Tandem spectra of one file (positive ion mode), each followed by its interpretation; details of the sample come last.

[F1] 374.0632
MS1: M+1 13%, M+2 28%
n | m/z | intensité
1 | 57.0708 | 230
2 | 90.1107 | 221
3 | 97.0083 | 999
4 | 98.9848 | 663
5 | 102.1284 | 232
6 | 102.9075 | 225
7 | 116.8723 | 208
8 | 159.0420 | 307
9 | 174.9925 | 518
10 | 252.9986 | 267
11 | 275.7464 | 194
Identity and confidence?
Reads as inorganic or metal-containing ion. A better scan would help confirm this. (p = 0.78). Observed at 10.3 min. CE 27.5.

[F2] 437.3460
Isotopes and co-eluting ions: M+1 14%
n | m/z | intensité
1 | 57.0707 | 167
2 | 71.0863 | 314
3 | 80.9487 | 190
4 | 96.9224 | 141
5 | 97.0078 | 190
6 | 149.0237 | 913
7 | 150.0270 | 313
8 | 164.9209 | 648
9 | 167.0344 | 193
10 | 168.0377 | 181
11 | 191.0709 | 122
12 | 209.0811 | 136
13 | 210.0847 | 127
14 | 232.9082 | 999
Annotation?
Ion formula C26H46NO4+; adduct and structure open. What was isolated is the M+1 isotope of that ion. Observed at 10.3 min. CE 27.5.

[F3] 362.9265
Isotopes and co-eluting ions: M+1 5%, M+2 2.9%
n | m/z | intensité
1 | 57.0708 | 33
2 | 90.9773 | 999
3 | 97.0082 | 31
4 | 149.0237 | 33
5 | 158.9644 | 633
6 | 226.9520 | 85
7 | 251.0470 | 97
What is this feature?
Reads as salt cluster ion (C5H5O10Na6+). (p = 0.94). Observed at 10.4 min. CE 27.5.

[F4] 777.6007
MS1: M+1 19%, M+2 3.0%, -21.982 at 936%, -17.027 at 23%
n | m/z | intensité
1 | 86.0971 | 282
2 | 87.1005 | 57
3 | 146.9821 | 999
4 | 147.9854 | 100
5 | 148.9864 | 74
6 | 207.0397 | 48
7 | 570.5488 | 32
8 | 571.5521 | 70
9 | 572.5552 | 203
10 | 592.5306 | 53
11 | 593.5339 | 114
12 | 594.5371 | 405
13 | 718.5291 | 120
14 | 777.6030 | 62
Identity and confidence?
Losses from the precursor: C3H9N to 718.5291. Small ions: 86.0971 C5H12N+. Possible markers: 86.0971 (leucine or isoleucine immonium). Observed at 10.5 min. CE 27.5.

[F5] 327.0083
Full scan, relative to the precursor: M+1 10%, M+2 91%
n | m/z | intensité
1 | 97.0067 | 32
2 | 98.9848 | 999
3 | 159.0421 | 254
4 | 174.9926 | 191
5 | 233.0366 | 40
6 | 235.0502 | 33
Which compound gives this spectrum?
Ion formula probably C9H19Cl3O4P+. Observed at 10.3 min. CE 27.5.

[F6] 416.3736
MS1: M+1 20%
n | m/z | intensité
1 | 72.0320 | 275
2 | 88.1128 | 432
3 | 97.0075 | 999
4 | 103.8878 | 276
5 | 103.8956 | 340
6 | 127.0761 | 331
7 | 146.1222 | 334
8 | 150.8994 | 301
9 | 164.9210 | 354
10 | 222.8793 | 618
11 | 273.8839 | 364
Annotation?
Ion formula probably C24H50NO4+. A better scan would help confirm this. Much of the strong signal is not assigned to this ion. Observed at 10.2 min. CE 27.5.

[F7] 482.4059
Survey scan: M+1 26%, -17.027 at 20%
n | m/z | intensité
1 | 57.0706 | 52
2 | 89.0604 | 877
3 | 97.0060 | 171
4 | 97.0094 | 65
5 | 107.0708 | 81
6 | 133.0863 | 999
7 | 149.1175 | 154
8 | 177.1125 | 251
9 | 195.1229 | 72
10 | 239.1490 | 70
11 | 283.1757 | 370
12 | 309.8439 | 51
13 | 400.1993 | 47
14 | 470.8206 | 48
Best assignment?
Ion C25H56NO7+, likely [M+NH4]+ of C25H52O7; structure open. Likely class: Organooxygen compounds. (p = 0.89). Observed at 10.4 min. CE 27.5.
Peak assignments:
- 57.0706 = C4H9+
- 107.0708 = C4H11O3+
- 149.1175 = C7H17O3+
- 195.1229 = C8H19O5+
- 239.1490 = C10H23O6+
- 283.1757 = C12H27O7+
Candidates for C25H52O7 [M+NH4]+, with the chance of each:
- CCCCCCCCCCCCCOCCOCCOCCOCCOCCOCCO, p=0.27
- CCCCCCCCCCCC(C)OCCOCCOCCOCCOCCOCCO (in silico), p=0.08
- none of these, p=0.65

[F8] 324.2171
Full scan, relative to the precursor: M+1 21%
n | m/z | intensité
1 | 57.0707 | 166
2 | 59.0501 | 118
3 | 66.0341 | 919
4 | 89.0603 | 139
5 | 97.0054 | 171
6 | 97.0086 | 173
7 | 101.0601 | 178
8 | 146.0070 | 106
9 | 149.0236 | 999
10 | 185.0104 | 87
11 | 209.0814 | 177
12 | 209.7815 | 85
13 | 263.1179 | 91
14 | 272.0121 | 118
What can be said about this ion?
Ion formula probably C18H30NO4+. (p = 0.71). Observed at 10.2 min. CE 27.5.
Peak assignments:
- 57.0707 = C4H9+
- 59.0501 = C3H7O+
- 101.0601 = C5H9O2+
- 149.0236 = C8H5O3+
- 209.0814 = C11H13O4+

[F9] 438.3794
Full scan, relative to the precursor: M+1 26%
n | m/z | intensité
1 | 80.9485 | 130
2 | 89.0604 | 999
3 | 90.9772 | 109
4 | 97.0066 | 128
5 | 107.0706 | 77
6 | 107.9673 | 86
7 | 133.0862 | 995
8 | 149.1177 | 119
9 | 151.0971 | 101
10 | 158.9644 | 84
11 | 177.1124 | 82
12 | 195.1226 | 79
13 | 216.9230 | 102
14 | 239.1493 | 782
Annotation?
Ion C23H52NO6+, likely [M+NH4]+ of C23H48O6; structure open. Likely class: Organooxygen compounds. (p = 0.87). Observed at 10.3 min. CE 27.5.
Peak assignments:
- 107.0706 = C4H11O3+
- 149.1177 = C7H17O3+
- 151.0971 = C6H15O4+
- 195.1226 = C8H19O5+
- 239.1493 = C10H23O6+
Candidates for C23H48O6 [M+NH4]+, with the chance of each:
- 2-[2-[2-[2-(2-tridecoxyethoxy)ethoxy]ethoxy]ethoxy]ethanol, CCCCCCCCCCCCCOCCOCCOCCOCCOCCO, p=0.13
- CCCCCCCCCCCC(C)OCCOCCOCCOCCOCCO (in silico), p=0.08
- CCCCCCCC(CCCCC)OCCOCCOCCOCCOCCO, p=0.03
- none of these, p=0.76

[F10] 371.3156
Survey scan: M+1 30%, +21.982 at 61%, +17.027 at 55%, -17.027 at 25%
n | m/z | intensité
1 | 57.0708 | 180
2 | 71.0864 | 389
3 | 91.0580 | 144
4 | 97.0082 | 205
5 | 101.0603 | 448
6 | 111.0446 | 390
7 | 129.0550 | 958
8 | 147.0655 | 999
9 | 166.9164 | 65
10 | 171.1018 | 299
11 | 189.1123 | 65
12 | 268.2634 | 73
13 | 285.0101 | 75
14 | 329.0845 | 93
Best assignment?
[M+H]+ of C22H42O4, probably Di(2-ethylhexyl) adipate, CCCCC(CC)COC(=O)CCCCC(=O)OCC(CC)CCCC. Likely class: Fatty Acyls. (p = 0.85). Observed at 10.2 min. CE 27.5.
Peak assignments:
- 57.0708 = C4H9+
- 71.0864 = C5H11+
- 101.0603 = C5H9O2+
- 111.0446 = C6H7O2+
- 129.0550 = C6H9O3+
- 147.0655 = C6H11O4+
- 171.1018 = C9H15O3+
- 189.1123 = C9H17O4+
Candidates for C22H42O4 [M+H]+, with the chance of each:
- Di(2-ethylhexyl) adipate, CCCCC(CC)COC(=O)CCCCC(=O)OCC(CC)CCCC, p=0.85
- none of these, p=0.15

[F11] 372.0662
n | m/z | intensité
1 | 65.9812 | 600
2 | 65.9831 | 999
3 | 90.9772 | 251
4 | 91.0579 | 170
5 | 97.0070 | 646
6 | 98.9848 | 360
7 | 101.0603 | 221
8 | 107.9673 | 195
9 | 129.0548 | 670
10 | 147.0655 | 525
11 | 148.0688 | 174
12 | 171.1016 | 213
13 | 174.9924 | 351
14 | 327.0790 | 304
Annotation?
Small ions: 171.1016 C9H15O3+, 147.0655 C6H11O4+, 129.0548 C6H9O3+, 101.0603 C5H9O2+. The spectrum may be mixed. Observed at 10.3 min. CE 27.5.

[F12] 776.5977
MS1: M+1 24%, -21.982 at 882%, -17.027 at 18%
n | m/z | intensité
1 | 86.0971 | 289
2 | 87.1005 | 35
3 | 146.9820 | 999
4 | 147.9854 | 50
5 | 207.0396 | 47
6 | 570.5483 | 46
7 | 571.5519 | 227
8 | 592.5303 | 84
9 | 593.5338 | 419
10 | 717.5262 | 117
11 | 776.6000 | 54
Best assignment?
Losses from the precursor: C3H9N to 717.5262. Small ions: 86.0971 C5H12N+. Possible markers: 86.0971 (leucine or isoleucine immonium). Observed at 10.5 min. CE 27.5.

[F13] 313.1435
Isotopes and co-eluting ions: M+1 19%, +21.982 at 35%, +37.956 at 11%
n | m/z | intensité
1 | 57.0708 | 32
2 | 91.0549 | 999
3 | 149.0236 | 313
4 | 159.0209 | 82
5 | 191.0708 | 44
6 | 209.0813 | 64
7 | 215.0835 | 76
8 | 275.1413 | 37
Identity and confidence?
Likely Benzyl butyl phthalate, CCCCOC(=O)c1ccccc1C(=O)OCc1ccccc1 or a close isomer (C19H20O4, [M+H]+). Likely class: Benzene and substituted derivatives. (p = 0.83). Observed at 10.3 min. CE 27.5.
Peak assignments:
- 91.0549 = C7H7+
- 149.0236 = C8H5O3+
- 191.0708 = C11H11O3+
- 209.0813 = C11H13O4+
Candidates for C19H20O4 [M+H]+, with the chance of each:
- Benzyl butyl phthalate, CCCCOC(=O)c1ccccc1C(=O)OCc1ccccc1, p=0.83
- none of these, p=0.17

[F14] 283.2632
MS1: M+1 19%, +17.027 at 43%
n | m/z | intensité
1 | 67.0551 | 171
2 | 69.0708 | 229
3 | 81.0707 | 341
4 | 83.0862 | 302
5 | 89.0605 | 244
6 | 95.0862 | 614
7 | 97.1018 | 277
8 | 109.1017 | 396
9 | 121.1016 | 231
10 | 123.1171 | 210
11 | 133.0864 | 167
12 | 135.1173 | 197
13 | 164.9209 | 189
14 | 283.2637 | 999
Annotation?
Ion C18H35O2+, likely [M+H]+ of C18H34O2; structure open. (p = 0.79). Observed at 10.2 min. CE 27.5.
Peak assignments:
- 67.0551 = C5H7+
- 69.0708 = C5H9+
- 81.0707 = C6H9+
- 83.0862 = C6H11+
- 95.0862 = C7H11+
- 97.1018 = C7H13+
- 109.1017 = C8H13+
- 121.1016 = C9H13+
- 123.1171 = C9H15+
- 135.1173 = C10H15+
- 283.2637 = C18H35O2+ (precursor)

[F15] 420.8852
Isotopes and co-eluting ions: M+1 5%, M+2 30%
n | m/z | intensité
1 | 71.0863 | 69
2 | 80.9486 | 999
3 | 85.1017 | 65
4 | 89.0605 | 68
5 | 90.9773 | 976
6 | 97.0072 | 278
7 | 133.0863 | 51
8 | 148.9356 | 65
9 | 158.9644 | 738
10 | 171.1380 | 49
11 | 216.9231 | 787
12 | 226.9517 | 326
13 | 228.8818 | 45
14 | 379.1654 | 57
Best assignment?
Reads as inorganic or metal-containing ion. (p = 0.80). Observed at 10.4 min. CE 27.5.

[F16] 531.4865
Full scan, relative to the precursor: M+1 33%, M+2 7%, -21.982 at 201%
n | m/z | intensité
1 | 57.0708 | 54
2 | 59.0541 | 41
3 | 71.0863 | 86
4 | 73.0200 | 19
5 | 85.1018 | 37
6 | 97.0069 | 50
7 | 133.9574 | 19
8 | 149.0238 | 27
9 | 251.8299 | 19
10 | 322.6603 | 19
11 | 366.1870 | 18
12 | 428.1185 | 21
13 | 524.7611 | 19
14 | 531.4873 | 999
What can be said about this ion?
Ion formula C32H64N2NaO2+; adduct and structure open. Another ion of the same compound would help confirm this. Observed at 10.4 min. CE 27.5.

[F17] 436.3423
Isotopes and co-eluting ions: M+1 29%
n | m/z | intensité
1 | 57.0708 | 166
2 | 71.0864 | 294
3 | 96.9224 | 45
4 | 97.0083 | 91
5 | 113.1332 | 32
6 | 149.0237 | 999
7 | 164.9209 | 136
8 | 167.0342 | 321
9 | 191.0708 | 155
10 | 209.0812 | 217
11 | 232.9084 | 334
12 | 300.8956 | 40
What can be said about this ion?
[M+NH4]+ of C26H42O4; a weak lead is Diisononyl phthalate, CC(C)CCCCCCOC(=O)c1ccccc1C(=O)OCCCCCCC(C)C or something close to it. Likely class: Benzene and substituted derivatives. (p = 0.68). Observed at 10.2 min. CE 27.5.
Peak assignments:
- 57.0708 = C4H9+
- 71.0864 = C5H11+
- 149.0237 = C8H5O3+
- 167.0342 = C8H7O4+
- 191.0708 = C11H11O3+
- 209.0812 = C11H13O4+
Candidates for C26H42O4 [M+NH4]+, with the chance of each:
- Diisononyl phthalate, CC(C)CCCCCCOC(=O)c1ccccc1C(=O)OCCCCCCC(C)C, p=0.27
- 3-O-pentadecyl 1-O-propyl benzene-1,3-dicarboxylate, CCCCCCCCCCCCCCCOC(=O)c1cccc(C(=O)OCCC)c1, p=0.03
- Dinonyl phthalate, CCCCCCCCCOC(=O)c1ccccc1C(=O)OCCCCCCCCC, p=0.03
- Octyl decyl phthalate, CCCCCCCCCCOC(=O)c1ccccc1C(=O)OCCCCCCCC, p=0.03
- none of these, p=0.64

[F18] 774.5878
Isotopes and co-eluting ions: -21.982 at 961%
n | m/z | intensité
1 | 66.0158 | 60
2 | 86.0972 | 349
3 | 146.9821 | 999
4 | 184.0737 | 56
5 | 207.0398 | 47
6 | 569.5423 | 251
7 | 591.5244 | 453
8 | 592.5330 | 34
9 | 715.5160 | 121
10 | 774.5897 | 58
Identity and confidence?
Losses from the precursor: C3H9N to 715.5160. Small ions: 86.0972 C5H12N+. Observed at 10.6 min. CE 27.5.

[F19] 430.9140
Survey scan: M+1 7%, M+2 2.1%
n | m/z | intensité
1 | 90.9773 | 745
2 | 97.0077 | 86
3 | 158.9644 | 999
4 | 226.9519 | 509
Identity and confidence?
Reads as salt cluster ion (C6H6O12Na7+). (p = 0.84). Observed at 10.2 min. CE 27.5.

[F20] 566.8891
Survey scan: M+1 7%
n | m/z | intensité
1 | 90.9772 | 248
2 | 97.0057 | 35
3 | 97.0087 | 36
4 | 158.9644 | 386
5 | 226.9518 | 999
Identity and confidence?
Reads as inorganic or metal-containing ion. (p = 0.80). Observed at 10.2 min. CE 27.5.

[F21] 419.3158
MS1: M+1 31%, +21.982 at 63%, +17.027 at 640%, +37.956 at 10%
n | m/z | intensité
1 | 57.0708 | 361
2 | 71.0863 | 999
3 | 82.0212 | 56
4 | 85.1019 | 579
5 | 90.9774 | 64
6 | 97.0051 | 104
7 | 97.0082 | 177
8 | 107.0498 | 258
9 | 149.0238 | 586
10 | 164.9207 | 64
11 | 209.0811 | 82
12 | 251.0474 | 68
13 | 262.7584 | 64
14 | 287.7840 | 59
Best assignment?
Small ions: 107.0498 C7H7O+, 85.1019 C6H13+. Observed at 10.6 min. CE 27.5.

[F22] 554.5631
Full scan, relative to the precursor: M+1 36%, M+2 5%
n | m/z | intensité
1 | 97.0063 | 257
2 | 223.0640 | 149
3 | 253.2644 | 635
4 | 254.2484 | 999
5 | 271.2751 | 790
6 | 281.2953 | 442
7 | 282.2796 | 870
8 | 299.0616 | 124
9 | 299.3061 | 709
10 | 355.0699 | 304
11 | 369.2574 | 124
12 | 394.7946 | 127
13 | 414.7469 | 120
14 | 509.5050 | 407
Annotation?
Losses from the precursor: C2H7N to 509.5050. Observed at 10.4 min. CE 27.5.

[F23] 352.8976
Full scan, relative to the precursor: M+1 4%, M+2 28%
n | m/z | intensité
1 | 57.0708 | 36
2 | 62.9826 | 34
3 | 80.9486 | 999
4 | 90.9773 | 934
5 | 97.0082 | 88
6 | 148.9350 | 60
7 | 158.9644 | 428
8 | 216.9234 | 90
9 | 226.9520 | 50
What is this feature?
Reads as inorganic or metal-containing ion. (p = 0.80). Observed at 10.4 min. CE 27.5.

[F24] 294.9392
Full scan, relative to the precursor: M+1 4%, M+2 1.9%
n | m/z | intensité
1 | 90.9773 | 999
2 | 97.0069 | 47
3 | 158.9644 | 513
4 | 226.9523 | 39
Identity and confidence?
Reads as inorganic or metal-containing ion. (p = 0.80). Observed at 10.3 min. CE 27.5.

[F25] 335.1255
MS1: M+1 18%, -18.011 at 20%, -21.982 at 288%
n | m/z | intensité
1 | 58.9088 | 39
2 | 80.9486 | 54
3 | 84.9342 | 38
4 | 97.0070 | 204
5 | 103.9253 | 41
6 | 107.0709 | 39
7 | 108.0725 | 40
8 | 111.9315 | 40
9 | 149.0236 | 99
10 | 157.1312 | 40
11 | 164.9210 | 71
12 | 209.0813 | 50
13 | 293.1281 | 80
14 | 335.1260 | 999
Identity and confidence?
Ion formula C19H20NaO4+; adduct and structure open. Another ion of the same compound would help confirm this. Observed at 10.3 min. CE 27.5.

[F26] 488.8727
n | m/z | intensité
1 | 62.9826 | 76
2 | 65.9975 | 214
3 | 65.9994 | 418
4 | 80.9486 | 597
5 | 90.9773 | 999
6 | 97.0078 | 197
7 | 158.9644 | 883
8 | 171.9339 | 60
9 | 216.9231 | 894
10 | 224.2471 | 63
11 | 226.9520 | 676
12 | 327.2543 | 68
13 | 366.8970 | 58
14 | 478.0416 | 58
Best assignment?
Reads as inorganic or metal-containing ion. (p = 0.80). Observed at 10.2 min. CE 27.5.

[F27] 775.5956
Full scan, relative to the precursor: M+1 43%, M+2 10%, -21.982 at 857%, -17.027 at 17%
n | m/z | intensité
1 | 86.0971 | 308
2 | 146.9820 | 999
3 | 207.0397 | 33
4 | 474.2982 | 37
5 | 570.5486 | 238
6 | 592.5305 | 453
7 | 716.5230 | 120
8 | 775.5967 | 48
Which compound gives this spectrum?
Losses from the precursor: C3H9N to 716.5230. Small ions: 86.0971 C5H12N+. Possible markers: 86.0971 (leucine or isoleucine immonium). Observed at 10.5 min. CE 27.5.

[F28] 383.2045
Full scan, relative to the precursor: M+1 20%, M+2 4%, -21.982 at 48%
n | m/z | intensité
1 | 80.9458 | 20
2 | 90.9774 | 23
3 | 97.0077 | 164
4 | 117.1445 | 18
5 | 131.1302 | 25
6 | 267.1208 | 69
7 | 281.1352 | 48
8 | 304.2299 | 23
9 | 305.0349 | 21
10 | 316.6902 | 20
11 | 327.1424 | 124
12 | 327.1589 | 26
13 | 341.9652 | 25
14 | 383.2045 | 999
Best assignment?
Ion formula C18H32NaO7+; adduct and structure open. A better scan would help confirm this. Observed at 10.4 min. CE 27.5.

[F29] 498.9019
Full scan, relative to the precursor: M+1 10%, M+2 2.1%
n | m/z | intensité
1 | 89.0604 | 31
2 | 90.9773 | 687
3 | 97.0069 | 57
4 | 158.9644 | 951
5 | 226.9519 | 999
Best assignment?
Reads as salt cluster ion (C7H3O10F6Na6+). (p = 0.96). Observed at 10.3 min. CE 27.5.

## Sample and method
Species: Homo sapiens
Instrument: Thermo Q Exactive Orbitrap
Sample metadata: treatment: adipogenic differentiation cocktail; strain: TERT-hWA; extract: ACN phase; method: ACN phase; reversed phase C18; positive mode; time: day 19; material: Adipocyte spheroids
Dataset: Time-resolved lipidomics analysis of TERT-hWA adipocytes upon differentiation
